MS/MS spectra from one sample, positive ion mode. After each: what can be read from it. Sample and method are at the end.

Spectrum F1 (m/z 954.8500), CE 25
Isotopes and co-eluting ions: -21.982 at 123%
655.5687 : 100
657.5845 : 56 <C43H77O4+>
627.5377 : 46 <C41H71O4+>
603.5372 : 41
631.5685 : 37
95.0864 : 30 <C7H11+>
81.0708 : 27 <C6H9+>
629.5528 : 23
601.5219 : 21 <C39H69O4+>
599.5060 : 19 <C39H67O4+>
What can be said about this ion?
The ion is C61H112NO6+. Estimated probability 0.95. Elutes at 17.1 min.

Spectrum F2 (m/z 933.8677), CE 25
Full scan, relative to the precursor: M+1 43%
634.5820 : 100 <C40H76NO4+>
633.5767 : 99 <C40H75NO4+•>
632.5679 : 81 <C40H74NO4+>
603.5290 : 68 <C38H69NO4+•>
604.5361 : 61 <C38H70NO4+>
635.5921 : 61
631.5601 : 51 <C40H73NO4+•>
602.5258 : 45
636.5933 : 42
95.0864 : 35 <C7H11+>
Annotation?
Ion formula probably C58H113N2O6+. This ion alone may not settle the call. Estimated probability 0.77. Elutes at 17.4 min.

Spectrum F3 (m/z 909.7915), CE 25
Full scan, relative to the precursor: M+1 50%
909.7907 : 100 <C57H106NaO6+ (precursor)>
653.5511 : 4 <C41H74NaO4+>
101.0849 : 4
627.5360 : 3 <C39H72NaO4+>
625.5190 : 3
597.4870 : 3
631.5676 : 2 <C39H76NaO4+>
607.5678 : 2 <C37H76NaO4+>
605.5538 : 2
603.5367 : 2 <C37H72NaO4+>
Identity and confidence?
C57H106NaO6+; most likely C57H106O6 as [M+Na]+. No structure assigned. Estimated probability 0.87. Elutes at 17.4 min.

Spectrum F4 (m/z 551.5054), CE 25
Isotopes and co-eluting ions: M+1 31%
551.5053 : 100 <C35H67O4+ (precursor)>
95.0864 : 18 <C7H11+>
239.2378 : 15
109.1020 : 12 <C8H13+>
85.1021 : 11 <C6H13+>
83.0865 : 10 <C6H11+>
81.0708 : 10 <C6H9+>
123.1175 : 6 <C9H15+>
97.1021 : 6 <C7H13+>
137.1331 : 4 <C10H17+>
What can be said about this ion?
The ion is C35H67O4+. Likely class: Glycerolipids. Estimated probability 1.00. Elutes at 17.3 min.

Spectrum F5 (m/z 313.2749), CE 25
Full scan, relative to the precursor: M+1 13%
313.2747 : 100 <C19H37O3+ (precursor)>
271.2277 : 53
95.0866 : 23 <C7H11+>
81.0708 : 20 <C6H9+>
97.1022 : 19 <C7H13+>
109.1021 : 18 <C8H13+>
83.0864 : 16 <C6H11+>
123.1177 : 13 <C9H15+ (C10H22O3 lost)>
217.1966 : 12 <C16H25+ (C3H12O3 lost)>
235.2065 : 12
Identity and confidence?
The ion is C19H37O3+. May be an in-source fragment. Estimated probability 0.99. Elutes at 17.3 min.

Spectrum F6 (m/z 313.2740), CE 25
313.2748 : 100 <C19H37O3+ (precursor)>
271.2273 : 42
95.0865 : 21 <C7H11+>
109.1019 : 18 <C8H13+>
97.1021 : 16 <C7H13+>
81.0708 : 16 <C6H9+>
83.0865 : 13 <C6H11+>
217.1960 : 12 <C16H25+ (C3H12O3 lost)>
123.1174 : 12 <C9H15+ (C10H22O3 lost)>
235.2068 : 10 <C16H27O+ (C3H10O2 lost)>
Best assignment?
The ion is C19H37O3+. May be an in-source fragment. Estimated probability 0.99. Elutes at 17.2 min.

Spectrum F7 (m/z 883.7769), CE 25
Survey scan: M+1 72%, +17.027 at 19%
883.7747 : 100 <C55H104NaO6+ (precursor)>
627.5349 : 6
599.5034 : 5
601.5196 : 4 <C37H70NaO4+>
577.5209 : 4 <C35H70NaO4+>
605.5542 : 4
579.5357 : 3 <C35H72NaO4+>
220.9322 : 1
95.0864 : 1 <C7H11+>
581.5466 : 1
Best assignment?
The ion is C55H104NaO6+. Estimated probability 0.98. Elutes at 17.4 min.

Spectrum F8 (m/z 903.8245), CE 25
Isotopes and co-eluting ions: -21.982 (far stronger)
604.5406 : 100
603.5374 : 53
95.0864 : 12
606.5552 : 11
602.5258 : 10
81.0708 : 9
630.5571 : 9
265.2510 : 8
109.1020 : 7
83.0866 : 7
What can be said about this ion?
The ion is C57H108NO6+. What was isolated is the M+1 isotope of that ion. Elutes at 17.4 min.

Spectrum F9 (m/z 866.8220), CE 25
593.5449 : 100
592.5409 : 91
579.5278 : 83
578.5243 : 79
566.5242 : 78
567.5275 : 70
565.5189 : 35
591.5381 : 26
95.0864 : 23 <C7H11+>
577.5223 : 21
Which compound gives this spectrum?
Ion formula probably C54H108NO6+. Likely class: Glycerolipids. A better scan would help confirm this. Estimated probability 0.79. Elutes at 17.1 min.

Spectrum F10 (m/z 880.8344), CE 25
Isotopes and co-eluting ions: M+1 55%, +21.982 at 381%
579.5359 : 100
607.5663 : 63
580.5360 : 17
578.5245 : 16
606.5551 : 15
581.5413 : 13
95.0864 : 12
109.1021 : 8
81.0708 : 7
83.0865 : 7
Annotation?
Small ions: 109.1021 C8H13+, 95.0864 C7H11+, 83.0865 C6H11+, 81.0708 C6H9+. Formula: undetermined. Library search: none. Elutes at 17.3 min.

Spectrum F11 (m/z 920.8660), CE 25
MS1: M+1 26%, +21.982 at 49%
88.1130 : 100
577.5194 : 12
620.5623 : 9
575.5027 : 9
619.5585 : 7
621.5665 : 5
81.0709 : 4 <C6H9+>
95.0862 : 4 <C7H11+>
109.1020 : 4 <C8H13+>
264.2689 : 4
What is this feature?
Ion formula probably C58H114NO6+. A better scan would help confirm this. Estimated probability 0.78. Elutes at 17.2 min.

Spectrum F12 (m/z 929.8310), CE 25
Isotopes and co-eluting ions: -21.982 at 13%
630.5552 : 100
629.5511 : 76 <C36H73N2O6+>
607.5596 : 70
95.0864 : 43 <C7H11+>
606.5565 : 42
602.5258 : 37
81.0708 : 36 <C6H9+>
608.5634 : 35
604.5410 : 31
203.1804 : 28 <C15H23+>
Identity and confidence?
The ion is C58H109N2O6+. This ion alone may not settle the call. Estimated probability 0.96. Elutes at 17.0 min.

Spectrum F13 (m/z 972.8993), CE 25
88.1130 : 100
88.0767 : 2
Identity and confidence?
Ion formula probably C62H118NO6+. Estimated probability 0.59. Elutes at 17.2 min.

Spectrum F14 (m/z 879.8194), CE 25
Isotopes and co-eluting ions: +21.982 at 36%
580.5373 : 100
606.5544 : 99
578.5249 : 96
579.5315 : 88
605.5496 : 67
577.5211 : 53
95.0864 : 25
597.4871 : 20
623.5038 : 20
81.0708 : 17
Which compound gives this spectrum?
Small ions: 95.0864 C7H11+, 81.0708 C6H9+. Formula: undetermined. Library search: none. Elutes at 17.3 min.

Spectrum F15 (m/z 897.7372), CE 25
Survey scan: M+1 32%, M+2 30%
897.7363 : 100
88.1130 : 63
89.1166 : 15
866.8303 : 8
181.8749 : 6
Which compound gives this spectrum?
The ion is C55H102KO6+. This ion alone may not settle the call. Elutes at 17.1 min.

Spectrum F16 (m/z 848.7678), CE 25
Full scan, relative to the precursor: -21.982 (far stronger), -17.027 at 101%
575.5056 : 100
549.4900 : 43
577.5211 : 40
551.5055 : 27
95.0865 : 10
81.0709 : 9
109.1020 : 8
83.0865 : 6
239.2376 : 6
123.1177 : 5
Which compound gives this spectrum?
Ion formula probably C53H100NO6+. What was isolated is the M+2 isotope of that ion. Elutes at 17.1 min.

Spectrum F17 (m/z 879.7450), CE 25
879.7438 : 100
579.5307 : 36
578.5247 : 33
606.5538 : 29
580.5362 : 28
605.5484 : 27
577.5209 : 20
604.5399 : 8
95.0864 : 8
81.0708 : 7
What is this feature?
Ion formula probably C55H100NaO6+. This spectrum alone may not be enough to confirm it. The spectrum may be mixed. Elutes at 17.3 min.

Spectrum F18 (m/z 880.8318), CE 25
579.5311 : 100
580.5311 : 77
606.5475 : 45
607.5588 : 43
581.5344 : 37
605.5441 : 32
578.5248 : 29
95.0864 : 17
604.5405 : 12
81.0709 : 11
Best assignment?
Ion formula probably C55H108NO6+. What was isolated is the M+2 isotope of that ion. The spectrum may be mixed. Elutes at 17.0 min.

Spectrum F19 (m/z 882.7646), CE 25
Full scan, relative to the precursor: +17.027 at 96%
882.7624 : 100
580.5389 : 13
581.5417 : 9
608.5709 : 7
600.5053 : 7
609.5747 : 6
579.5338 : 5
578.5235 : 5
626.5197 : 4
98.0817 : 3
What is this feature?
The ion is C55H102NaO6+. What was isolated is the M+1 isotope of that ion. Elutes at 17.5 min.

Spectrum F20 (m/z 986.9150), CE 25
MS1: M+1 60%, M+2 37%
102.1287 : 100
85.1021 : 5 <C6H13+>
88.1131 : 1
Identity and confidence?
Ion formula probably C63H120NO6+. Likely class: Glycerolipids. Estimated probability 0.83. Elutes at 17.2 min.

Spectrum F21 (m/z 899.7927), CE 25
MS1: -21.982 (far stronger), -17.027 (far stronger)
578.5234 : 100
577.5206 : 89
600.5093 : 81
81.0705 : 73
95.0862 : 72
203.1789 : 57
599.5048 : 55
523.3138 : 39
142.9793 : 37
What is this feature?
The ion is C57H104NO6+. What was isolated is the M+1 isotope of that ion. Elutes at 17.1 min.

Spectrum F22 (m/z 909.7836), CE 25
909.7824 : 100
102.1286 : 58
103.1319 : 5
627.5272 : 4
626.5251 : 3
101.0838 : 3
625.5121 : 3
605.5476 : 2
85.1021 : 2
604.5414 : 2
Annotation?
The ion is C57H104NaO6+. What was isolated is the M+2 isotope of that ion. The spectrum may be mixed. Elutes at 17.1 min.

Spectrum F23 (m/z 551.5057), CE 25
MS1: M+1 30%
551.5056 : 100 <C35H67O4+ (precursor)>
95.0864 : 18 <C7H11+>
239.2379 : 13
85.1021 : 12 <C6H13+>
109.1020 : 12 <C8H13+>
81.0708 : 11 <C6H9+>
83.0864 : 11 <C6H11+>
123.1174 : 6 <C9H15+>
97.1021 : 6 <C7H13+>
137.1330 : 3 <C10H17+>
Which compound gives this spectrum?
The ion is C35H67O4+. Likely class: Glycerolipids. Estimated probability 1.00. Elutes at 17.5 min.

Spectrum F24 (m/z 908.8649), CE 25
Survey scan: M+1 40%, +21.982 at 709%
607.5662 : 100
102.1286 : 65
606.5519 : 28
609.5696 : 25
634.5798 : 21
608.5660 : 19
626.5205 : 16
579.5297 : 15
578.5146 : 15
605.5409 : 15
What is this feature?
Ion formula probably C57H114NO6+. A better scan would help confirm this. Elutes at 17.4 min.

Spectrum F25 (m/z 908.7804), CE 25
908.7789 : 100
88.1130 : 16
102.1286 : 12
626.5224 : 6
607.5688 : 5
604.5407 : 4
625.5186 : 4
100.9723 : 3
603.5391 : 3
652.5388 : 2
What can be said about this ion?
The ion is C57H104NaO6+. What was isolated is the M+1 isotope of that ion. The spectrum may be mixed. Elutes at 17.3 min.

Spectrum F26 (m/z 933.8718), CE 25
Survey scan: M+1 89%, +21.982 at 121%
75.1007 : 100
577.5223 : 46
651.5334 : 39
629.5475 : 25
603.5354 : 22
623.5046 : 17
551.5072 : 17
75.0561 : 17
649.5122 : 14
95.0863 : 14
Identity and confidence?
The ion is C59H114NO6+. What was isolated is the M+1 isotope of that ion. Elutes at 17.1 min.

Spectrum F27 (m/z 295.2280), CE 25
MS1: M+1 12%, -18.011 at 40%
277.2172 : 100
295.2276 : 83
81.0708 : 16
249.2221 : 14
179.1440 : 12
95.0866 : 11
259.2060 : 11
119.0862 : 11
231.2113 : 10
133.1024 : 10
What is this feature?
C18H31O3+; most likely C18H30O3 as [M+H]+. No structure assigned. Elutes at 17.3 min.

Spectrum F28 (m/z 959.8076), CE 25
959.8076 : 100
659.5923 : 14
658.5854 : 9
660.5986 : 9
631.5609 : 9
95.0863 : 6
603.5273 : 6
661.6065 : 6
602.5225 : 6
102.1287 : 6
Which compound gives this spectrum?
The ion is C61H108NaO6+. This ion alone may not settle the call. The spectrum may be mixed. Elutes at 17.3 min.

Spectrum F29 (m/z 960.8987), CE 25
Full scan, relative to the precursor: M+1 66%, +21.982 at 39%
88.1130 : 100
102.1286 : 81
676.5360 : 7
85.1021 : 6 <C6H13+>
678.5563 : 4
656.5744 : 4
675.5386 : 4
654.5540 : 4
628.5396 : 4
650.5264 : 3
Which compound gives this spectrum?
The ion is C61H118NO6+. Likely class: Glycerolipids. A better scan would help confirm this. Estimated probability 0.97. Elutes at 17.3 min.

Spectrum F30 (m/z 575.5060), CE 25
575.5056 : 100 <C37H67O4+ (precursor)>
95.0864 : 21 <C7H11+>
81.0709 : 18 <C6H9+>
109.1020 : 13 <C8H13+>
83.0865 : 9 <C6H11+>
123.1176 : 9 <C9H15+>
263.2380 : 8
85.1021 : 7 <C6H13+>
97.1021 : 7 <C7H13+>
239.2379 : 6
Which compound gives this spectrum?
C37H67O4+; most likely C37H68O5 as [M+H-H2O]+. No structure assigned. Likely class: Glycerolipids. Estimated probability 0.91. Elutes at 17.1 min.

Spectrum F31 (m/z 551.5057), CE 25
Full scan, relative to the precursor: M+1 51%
551.5056 : 100 <C35H67O4+ (precursor)>
95.0864 : 17 <C7H11+>
239.2380 : 14 <C16H31O+>
85.1021 : 11 <C6H13+>
109.1020 : 10 <C8H13+>
83.0865 : 10 <C6H11+>
81.0708 : 10 <C6H9+>
123.1175 : 7 <C9H15+>
97.1022 : 7 <C7H13+>
137.1335 : 4 <C10H17+>
Best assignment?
The ion is C35H67O4+. Likely class: Glycerolipids. Estimated probability 1.00. Elutes at 17.2 min.

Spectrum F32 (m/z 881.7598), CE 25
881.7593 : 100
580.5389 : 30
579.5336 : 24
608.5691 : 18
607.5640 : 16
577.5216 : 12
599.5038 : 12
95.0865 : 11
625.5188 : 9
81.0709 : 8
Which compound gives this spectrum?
The ion is C55H102NaO6+. The spectrum may be mixed. Elutes at 17.5 min.

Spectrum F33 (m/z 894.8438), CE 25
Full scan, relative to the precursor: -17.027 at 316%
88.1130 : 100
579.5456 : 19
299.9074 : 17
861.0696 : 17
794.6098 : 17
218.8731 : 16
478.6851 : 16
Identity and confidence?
The ion is C56H110NO6+. What was isolated is the M+2 isotope of that ion. Elutes at 17.4 min.

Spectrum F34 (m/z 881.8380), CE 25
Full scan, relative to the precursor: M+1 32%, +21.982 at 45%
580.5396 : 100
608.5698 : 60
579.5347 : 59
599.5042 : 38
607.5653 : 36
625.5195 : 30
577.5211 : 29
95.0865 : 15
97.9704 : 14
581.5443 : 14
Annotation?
Ion formula probably C55H110NO6+. What was isolated is the M+1 isotope of that ion. Elutes at 17.5 min.

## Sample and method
Organism or sample type: Mus musculus
Acquired on: Thermo Q Exactive Plus Orbitrap
Study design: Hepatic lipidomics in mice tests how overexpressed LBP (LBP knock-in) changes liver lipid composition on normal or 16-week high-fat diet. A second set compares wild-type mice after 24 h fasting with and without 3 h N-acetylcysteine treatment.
Time: 16 weeks
Genotype: LBP overexpression knock-in (LBP KI/KI)
Method: positive mode, reversed phase C18
Treatment: high-fat diet
Material: liver
Project: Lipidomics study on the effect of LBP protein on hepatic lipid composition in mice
